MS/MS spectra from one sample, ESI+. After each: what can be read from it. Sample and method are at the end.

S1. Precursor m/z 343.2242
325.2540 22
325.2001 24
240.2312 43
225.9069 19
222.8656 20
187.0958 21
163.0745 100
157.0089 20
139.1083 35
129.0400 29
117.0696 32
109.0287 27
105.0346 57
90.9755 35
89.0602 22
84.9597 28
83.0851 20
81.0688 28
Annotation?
Ion formula probably C20H32NaO3+. Some main peaks are unassigned, so the spectrum may be mixed.

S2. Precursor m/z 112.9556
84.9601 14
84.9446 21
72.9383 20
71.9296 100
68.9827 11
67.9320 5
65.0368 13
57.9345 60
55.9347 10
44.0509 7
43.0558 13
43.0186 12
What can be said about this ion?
Likely inorganic or metal-containing ion.

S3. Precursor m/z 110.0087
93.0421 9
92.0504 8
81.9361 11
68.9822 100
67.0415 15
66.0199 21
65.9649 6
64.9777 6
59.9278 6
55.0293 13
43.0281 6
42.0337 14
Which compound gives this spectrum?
Likely inorganic or metal-containing ion.

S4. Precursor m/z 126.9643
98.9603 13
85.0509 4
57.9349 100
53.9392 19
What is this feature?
Likely inorganic or metal-containing ion.

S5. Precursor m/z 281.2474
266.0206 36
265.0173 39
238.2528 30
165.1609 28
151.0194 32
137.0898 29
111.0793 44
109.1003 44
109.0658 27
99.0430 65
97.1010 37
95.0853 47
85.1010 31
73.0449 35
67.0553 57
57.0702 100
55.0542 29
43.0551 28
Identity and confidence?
Low-mass fragments fit 109.1003 C8H13+, 97.1010 C7H13+, 95.0853 C7H11+, 85.1010 C6H13+, 57.0702 C4H9+.

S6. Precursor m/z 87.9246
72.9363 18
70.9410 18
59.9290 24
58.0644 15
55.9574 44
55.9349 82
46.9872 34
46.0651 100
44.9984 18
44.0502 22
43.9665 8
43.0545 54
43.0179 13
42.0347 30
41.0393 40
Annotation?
Neutral losses: CO to 59.9290.

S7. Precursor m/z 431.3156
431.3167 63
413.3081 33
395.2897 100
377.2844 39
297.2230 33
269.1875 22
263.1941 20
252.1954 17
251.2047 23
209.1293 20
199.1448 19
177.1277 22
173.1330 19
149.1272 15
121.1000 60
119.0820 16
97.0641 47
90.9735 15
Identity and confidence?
Neutral losses: 3 H2O to 377.2844. Low-mass fragments fit 173.1330 C13H17+, 149.1272 C6H17N2O2+.

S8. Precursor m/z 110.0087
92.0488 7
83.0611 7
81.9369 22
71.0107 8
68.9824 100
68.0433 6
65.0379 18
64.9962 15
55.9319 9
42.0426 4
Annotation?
Likely inorganic or metal-containing ion.

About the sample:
Source: Homo sapiens
MS platform: 6545 Q-TOF LC/MS
Dataset: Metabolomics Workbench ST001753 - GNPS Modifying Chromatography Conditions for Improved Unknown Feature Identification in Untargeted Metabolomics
